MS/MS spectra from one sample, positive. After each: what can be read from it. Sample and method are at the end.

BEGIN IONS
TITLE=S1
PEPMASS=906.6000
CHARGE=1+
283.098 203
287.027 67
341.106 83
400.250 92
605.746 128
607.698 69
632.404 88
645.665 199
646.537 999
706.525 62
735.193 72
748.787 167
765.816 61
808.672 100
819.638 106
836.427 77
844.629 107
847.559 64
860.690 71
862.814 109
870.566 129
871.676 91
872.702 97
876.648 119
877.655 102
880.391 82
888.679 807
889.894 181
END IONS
Tentative composition C47H89NO13P+. Retention time: 32.5 min.

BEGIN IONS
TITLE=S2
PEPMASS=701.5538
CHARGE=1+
184.050 999
496.378 30
497.371 43 C29H54O4P+
518.435 28
641.458 34
642.485 226
683.582 142
END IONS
Likely formula C39H77N2O6P ([M+H]+, ion C39H78N2O6P+). Confidence 0.84. Retention time: 32.6 min.

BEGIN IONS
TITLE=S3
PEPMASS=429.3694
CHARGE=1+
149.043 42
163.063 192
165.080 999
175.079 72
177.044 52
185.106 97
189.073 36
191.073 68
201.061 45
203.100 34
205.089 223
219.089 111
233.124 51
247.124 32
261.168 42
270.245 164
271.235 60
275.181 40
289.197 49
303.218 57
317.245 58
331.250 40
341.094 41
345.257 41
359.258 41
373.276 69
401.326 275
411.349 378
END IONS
Tentative composition C29H49O2+. A better scan would help confirm this. Some main peaks are unassigned, so the spectrum may be mixed. Retention time: 32.7 min.

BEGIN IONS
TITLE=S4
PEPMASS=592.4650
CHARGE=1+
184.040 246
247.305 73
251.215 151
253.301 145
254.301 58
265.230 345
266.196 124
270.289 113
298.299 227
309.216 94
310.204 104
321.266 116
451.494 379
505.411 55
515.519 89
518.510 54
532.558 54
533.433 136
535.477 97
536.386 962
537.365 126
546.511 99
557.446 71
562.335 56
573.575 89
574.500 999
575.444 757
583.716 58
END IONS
Composition C32H67NO6P+; not identified further. A better scan would help confirm this. Retention time: 32.7 min.

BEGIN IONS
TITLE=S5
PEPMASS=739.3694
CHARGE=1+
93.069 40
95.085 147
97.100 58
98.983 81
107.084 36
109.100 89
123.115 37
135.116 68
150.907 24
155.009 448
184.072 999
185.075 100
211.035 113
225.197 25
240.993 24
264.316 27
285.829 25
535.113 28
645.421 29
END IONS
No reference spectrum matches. No formula scored well. Fragments with one fitting formula: 135.116 C10H15+, 109.100 C8H13+, 97.100 C7H13+, 95.085 C7H11+. Retention time: 32.8 min.

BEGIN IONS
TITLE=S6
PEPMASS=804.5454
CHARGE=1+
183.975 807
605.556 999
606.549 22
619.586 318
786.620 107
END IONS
Tentative composition C46H79NO8P+. A better scan would help confirm this. Retention time: 32.9 min.

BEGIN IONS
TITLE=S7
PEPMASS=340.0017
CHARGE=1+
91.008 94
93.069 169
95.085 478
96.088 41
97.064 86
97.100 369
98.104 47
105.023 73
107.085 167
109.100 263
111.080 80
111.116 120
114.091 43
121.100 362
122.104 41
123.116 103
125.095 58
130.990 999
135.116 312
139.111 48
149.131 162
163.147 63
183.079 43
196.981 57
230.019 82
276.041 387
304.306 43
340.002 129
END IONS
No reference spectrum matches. No formula scored well. Fragments with one fitting formula: 135.116 C10H15+, 125.095 C8H13O+, 123.116 C9H15+, 121.100 C9H13+, 111.116 C8H15+, 111.080 C7H11O+, 109.100 C8H13+, 107.085 C8H11+, 97.100 C7H13+, 97.064 C6H9O+, 95.085 C7H11+, 93.069 C7H9+. Retention time: 32.9 min.

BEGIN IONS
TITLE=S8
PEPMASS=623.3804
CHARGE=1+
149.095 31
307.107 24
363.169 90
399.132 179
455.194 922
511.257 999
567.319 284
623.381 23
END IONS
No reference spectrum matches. Candidate ion formulas, none certain: C38H56O5P+ 0.47. Neutral losses: C4H8 to 567.319. Retention time: 33.0 min.

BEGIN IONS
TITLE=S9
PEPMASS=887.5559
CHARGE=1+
282.976 428
341.294 40
343.241 48 C26H31+
603.340 25
605.558 173
627.559 999
645.541 24
704.542 68
869.615 71
END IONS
Likely formula C45H85O13P ([M+Na]+, ion C45H85NaO13P+). Likely class: Glycerophospholipids. A better scan would help confirm this. Confidence 0.93. Retention time: 33.1 min.

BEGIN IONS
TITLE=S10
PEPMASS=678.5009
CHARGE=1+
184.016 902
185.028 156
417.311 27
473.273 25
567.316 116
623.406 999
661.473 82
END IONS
Composition C36H73NO8P+; not identified further. A better scan would help confirm this. Some main peaks are unassigned, so the spectrum may be mixed. Retention time: 33.1 min.

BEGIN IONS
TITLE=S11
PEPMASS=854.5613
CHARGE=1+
184.000 999 C3H7NO6P+
184.877 33
544.459 22
568.323 34
655.587 320
669.638 69
794.526 42
819.306 29
835.756 30
836.677 141
837.602 55
END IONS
A weak lead: PC 42:10, C50H80NO8P, [M+H]+. A better scan would help confirm this. Confidence 0.68. Retention time: 33.2 min.

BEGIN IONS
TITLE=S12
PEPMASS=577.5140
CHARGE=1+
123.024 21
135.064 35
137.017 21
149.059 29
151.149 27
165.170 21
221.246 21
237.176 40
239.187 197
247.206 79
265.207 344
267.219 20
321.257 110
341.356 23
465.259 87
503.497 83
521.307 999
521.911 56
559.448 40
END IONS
Tentative composition C37H69O4+. A better scan would help confirm this. Some main peaks are unassigned, so the spectrum may be mixed. Retention time: 33.2 min.

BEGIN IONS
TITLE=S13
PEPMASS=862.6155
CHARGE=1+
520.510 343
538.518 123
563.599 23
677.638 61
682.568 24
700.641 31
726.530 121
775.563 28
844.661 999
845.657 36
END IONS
Tentative composition C46H88NO13+. A better scan would help confirm this. Some main peaks are unassigned, so the spectrum may be mixed. Retention time: 33.3 min.

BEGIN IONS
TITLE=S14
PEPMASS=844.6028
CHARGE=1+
264.203 553
265.226 30
490.499 46
502.494 629 C34H64NO+
503.527 53
504.529 127
505.363 30
506.286 21
520.519 681
521.508 67
659.628 999 C44H83O3+ (loss of C2H4NO7P)
682.621 67 C42H85NO3P+ (loss of C4H2O7)
826.683 32
END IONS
Tentative composition C46H87NO10P+. A better scan would help confirm this. Confidence 0.51. Retention time: 33.4 min.

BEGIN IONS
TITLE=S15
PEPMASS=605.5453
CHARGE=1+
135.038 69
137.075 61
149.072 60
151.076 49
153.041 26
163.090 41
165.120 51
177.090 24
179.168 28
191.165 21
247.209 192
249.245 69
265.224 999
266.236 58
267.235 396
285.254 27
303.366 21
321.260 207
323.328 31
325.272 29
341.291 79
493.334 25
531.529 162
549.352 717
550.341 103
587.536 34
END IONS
Composition C39H73O4+; not identified further. A better scan would help confirm this. Retention time: 33.4 min.

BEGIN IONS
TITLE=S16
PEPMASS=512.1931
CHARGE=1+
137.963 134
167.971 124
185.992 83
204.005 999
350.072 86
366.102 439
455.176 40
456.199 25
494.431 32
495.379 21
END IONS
[M+H-H2O]+ of C20H35NO15; a weak lead is globo-H, CC(=O)NC1C(O)OC(CO)C(O)C1OC1OC(CO)C(O)C(O)C1OC1OC(C)C(O)C(O)C1O or something close to it. Likely class: Organooxygen compounds. A better scan would help confirm this. Confidence 0.52. Retention time: 33.4 min.
Ranked candidates for C20H35NO15 [M+H-H2O]+: globo-H, CC(=O)NC1C(O)OC(CO)C(O)C1OC1OC(CO)C(O)C(O)C1OC1OC(C)C(O)C(O)C1O: 28% | Glycan Le-X Trisaccharide, CC(=O)NC1C(O)OC(CO)C(OC2OC(CO)C(O)C(O)C2O)C1OC1OC(C)C(O)C(O)C1O: 7% | Glycan Le-A Trisaccharide, CC(=O)NC1C(O)OC(CO)C(OC2OC(C)C(O)C(O)C2O)C1OC1OC(CO)C(O)C(O)C1O: 5% | something else: 60%

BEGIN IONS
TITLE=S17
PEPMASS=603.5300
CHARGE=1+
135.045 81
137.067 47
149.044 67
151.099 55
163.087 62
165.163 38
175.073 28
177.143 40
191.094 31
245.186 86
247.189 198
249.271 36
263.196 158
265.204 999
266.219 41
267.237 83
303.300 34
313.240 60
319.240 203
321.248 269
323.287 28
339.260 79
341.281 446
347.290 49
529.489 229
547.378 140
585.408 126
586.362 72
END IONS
Composition C39H71O4+; not identified further. A better scan would help confirm this. Retention time: 33.5 min.

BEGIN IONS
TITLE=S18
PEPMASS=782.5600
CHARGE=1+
183.996 999 CH8NNaO6P+
184.954 118
185.980 43
628.529 29
641.544 109 C40H74NaO4+ (loss of C2H8NO4P)
681.439 23
695.525 25
723.512 102
764.573 164
END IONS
Tentative composition C42H82NNaO8P+. This ion alone may not settle the call. Confidence 0.85. Retention time: 33.7 min.

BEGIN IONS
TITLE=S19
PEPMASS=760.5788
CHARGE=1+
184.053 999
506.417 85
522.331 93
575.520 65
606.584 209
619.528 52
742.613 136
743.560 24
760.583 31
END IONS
Tentative composition C42H83NO8P+. A better scan would help confirm this. Retention time: 33.7 min.

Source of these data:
Source: Homo sapiens
MS platform: LTQ Orbitrap Velos
Preparation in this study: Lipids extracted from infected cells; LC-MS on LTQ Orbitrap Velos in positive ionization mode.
Strain: 2B4
Time: 72 h post-infection
Dose: MOI 5
Method: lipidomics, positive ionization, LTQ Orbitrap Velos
Material: cells
Treatment: icSARS-CoV delta ORF6 mutant infection
Dataset: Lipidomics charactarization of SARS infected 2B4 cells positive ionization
Tags: proteomics
